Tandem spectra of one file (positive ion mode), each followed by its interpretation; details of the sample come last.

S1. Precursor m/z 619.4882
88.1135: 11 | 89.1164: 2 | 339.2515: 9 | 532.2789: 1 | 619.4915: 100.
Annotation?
The ion is C36H68NaO6+. This ion alone may not settle the call. Observed at 170 s.

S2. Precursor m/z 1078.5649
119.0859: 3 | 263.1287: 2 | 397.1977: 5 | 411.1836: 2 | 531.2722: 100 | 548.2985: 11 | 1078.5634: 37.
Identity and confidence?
Tentative composition C66H80NO12+. This ion alone may not settle the call. Some main peaks are unassigned, so the spectrum may be mixed. Observed at 161 s.

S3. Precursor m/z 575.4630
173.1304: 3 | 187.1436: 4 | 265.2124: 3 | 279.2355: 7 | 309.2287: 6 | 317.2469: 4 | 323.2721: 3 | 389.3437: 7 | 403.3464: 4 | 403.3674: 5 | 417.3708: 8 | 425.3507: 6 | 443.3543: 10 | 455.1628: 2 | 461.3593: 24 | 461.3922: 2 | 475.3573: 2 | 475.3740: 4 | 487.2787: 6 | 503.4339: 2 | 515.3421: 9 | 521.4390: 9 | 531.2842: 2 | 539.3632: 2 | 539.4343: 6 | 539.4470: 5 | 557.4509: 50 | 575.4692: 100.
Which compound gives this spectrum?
Tentative composition C36H63O5+. This scan alone may not settle the call. Observed at 152 s.

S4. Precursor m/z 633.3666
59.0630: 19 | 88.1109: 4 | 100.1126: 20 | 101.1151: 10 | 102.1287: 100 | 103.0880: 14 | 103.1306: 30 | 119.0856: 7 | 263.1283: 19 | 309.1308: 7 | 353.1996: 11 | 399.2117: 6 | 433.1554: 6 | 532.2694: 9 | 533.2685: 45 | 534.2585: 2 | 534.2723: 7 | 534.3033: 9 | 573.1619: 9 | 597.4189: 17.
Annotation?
Fragments with one fitting formula: 119.0856 C9H11+, 102.1287 C6H16N+, 100.1126 C6H14N+. Observed at 170 s.

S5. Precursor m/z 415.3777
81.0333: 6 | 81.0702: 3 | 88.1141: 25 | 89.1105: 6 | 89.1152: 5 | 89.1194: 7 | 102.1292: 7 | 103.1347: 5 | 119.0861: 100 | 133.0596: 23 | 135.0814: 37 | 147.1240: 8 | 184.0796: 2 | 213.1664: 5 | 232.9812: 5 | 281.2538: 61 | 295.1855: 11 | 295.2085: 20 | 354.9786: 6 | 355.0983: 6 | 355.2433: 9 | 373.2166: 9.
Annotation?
Fragments with one fitting formula: 147.1240 C5H15N4O+, 135.0814 C9H11O+, 119.0861 C9H11+. Observed at 167 s.

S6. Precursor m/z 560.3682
104.1117: 3 | 269.0043: 1 | 284.0451: 1 | 359.0761: 2 | 360.0598: 2 | 375.1077: 2 | 377.0909: 2 | 501.2934: 36 "C24H47NaO7P+ (C3H9N lost)" | 504.1575: 3 | 525.4248: 2 | 543.3480: 1 | 560.3716: 100 "C27H56NNaO7P+ precursor".
Which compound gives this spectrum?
Likely formula C27H56NO7P ([M+Na]+, ion C27H56NNaO7P+). This scan alone may not settle the call. (p = 0.88). Observed at 173 s.

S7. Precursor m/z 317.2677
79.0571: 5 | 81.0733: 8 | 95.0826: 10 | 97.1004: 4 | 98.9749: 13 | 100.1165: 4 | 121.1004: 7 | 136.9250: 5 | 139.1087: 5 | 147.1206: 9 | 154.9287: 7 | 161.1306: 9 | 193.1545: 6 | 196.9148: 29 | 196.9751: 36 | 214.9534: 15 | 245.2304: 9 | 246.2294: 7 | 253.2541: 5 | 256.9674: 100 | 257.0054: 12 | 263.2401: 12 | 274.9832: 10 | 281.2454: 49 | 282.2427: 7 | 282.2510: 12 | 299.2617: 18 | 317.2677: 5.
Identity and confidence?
Tentative composition C18H37O4+. Some main peaks are unassigned, so the spectrum may be mixed. Observed at 167 s.

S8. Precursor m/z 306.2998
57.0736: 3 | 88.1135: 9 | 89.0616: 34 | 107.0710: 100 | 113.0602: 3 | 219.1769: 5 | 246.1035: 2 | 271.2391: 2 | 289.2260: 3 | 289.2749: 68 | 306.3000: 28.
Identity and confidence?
Losses from the precursor: NH3 to 289.2749. Fragments with one fitting formula: 107.0710 C4H11O3+. Observed at 139 s.

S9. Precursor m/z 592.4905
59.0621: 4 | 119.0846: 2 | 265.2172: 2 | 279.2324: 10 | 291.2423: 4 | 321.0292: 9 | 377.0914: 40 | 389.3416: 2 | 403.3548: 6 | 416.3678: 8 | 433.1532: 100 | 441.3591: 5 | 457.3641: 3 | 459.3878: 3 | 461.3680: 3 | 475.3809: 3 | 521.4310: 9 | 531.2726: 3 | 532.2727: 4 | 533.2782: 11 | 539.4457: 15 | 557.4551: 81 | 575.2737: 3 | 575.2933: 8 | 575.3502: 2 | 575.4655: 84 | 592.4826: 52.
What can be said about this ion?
Losses from the precursor: NH3 to 575.4655, H2O + NH3 to 557.4551. Observed at 173 s.

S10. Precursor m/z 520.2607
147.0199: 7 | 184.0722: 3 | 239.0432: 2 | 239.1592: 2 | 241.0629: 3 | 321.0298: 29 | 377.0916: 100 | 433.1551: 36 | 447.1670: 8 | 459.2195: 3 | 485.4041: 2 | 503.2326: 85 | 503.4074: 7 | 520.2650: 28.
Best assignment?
Candidate ion formulas, none certain: C33H34N3O3+ 0.14; C28H37F3N3OS+ 0.14. Observed at 152 s.

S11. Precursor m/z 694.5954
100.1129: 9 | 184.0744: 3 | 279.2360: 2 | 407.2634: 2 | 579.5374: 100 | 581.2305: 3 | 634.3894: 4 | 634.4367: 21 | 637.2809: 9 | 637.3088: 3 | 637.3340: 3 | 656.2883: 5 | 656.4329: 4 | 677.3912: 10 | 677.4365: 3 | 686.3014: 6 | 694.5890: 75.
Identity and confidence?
Fragments with one fitting formula: 100.1129 C6H14N+. Candidate ion formulas, none certain: C42H80NO6+ 0.09. Observed at 153 s.

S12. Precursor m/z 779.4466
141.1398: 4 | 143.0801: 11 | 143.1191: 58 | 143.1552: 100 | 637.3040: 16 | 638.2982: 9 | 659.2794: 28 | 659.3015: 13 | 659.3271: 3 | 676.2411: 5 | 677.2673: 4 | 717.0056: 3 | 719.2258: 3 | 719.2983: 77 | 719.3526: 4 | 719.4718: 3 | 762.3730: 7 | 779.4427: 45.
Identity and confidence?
Fragments with one fitting formula: 143.1552 C8H19N2+, 143.1191 C7H15N2O+. Observed at 156 s.

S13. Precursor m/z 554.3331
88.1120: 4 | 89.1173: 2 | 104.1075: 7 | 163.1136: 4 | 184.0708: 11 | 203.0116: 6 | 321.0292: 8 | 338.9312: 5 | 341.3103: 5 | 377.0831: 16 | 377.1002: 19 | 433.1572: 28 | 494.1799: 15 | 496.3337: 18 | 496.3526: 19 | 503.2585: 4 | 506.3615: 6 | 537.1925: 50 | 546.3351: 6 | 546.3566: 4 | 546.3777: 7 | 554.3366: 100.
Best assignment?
Fragments with one fitting formula: 104.1075 C5H14NO+, 88.1120 C5H14N+. Observed at 141 s.

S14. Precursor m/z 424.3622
71.0877: 1 | 88.1127: 6 | 88.1234: 2 | 89.0619: 6 | 133.0893: 19 | 149.0200: 2 | 151.0991: 3 | 177.1159: 4 | 195.1220: 5 "C8H19O5+" | 237.1402: 3 | 237.1530: 4 | 239.1485: 67 "C10H23O6+" | 239.1757: 4 | 315.2603: 3 | 407.2619: 17 | 407.3329: 41 | 424.3629: 100 "C22H50NO6+ precursor".
Annotation?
The ion is C22H50NO6+. This scan alone may not settle the call. (p = 0.94). Observed at 175 s.

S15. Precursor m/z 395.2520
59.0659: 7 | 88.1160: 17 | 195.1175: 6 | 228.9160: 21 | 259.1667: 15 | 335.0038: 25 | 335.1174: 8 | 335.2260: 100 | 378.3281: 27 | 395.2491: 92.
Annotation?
Tentative composition C24H36NaO3+. This scan alone may not settle the call. Observed at 177 s.

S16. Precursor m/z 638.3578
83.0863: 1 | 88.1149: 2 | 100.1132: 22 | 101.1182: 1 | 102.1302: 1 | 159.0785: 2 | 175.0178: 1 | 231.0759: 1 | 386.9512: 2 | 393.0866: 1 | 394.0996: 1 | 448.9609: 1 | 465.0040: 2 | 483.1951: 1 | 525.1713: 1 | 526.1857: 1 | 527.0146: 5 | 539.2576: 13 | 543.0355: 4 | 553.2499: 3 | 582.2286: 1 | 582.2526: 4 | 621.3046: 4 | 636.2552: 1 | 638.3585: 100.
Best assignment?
Fragments with one fitting formula: 100.1132 C6H14N+, 83.0863 C6H11+. Observed at 176 s.

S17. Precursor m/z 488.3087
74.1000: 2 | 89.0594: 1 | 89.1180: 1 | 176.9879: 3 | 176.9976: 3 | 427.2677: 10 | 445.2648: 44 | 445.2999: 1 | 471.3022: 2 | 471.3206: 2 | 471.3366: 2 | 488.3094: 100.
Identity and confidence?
Tentative composition C23H48NNaO6P+. Observed at 172 s.

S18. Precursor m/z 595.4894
179.1511: 3 | 184.0743: 3 | 185.1167: 4 | 245.2252: 3 | 277.2139: 3 | 279.2352: 6 | 375.3473: 3 | 375.3620: 4 | 391.3576: 15 "C26H47O2+" | 392.3632: 4 | 399.3224: 8 | 403.3568: 5 "C27H47O2+" | 405.3733: 15 "C27H49O2+" | 421.3697: 7 "C27H49O3+" | 429.3692: 6 | 435.3480: 15 "C27H47O4+" | 463.3784: 3 | 477.4014: 6 | 493.3915: 3 | 496.3423: 5 | 515.3937: 3 | 535.1774: 13 | 535.2176: 6 | 559.4737: 55 "C36H63O4+ (2 H2O lost)" | 560.4686: 29 | 577.4816: 100 "C36H65O5+ (H2O lost)" | 578.4857: 11 | 595.4944: 76 "C36H67O6+ precursor".
Identity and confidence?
Likely formula C36H66O6 ([M+H]+, ion C36H67O6+). (p = 0.85). Observed at 137 s.

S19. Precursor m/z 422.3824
57.0723: 4 | 71.0890: 3 | 85.1057: 7 | 88.1129: 23 | 89.0594: 5 | 97.0671: 2 | 100.1146: 5 | 133.0895: 12 | 149.0249: 8 | 151.0963: 25 "C6H15O4+" | 195.1260: 4 | 223.1250: 3 | 258.0043: 9 | 319.2849: 100 "C18H39O4+" | 362.1868: 15 | 405.3621: 46 | 422.3879: 44 "C23H52NO5+ precursor".
Annotation?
Tentative composition C23H52NO5+. The call may need more than this one scan. (p = 0.54). Observed at 167 s.

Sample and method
Organism or sample type: Rattus norvegicus
Sample: material: plasma; method: RP LC-QTOF
Data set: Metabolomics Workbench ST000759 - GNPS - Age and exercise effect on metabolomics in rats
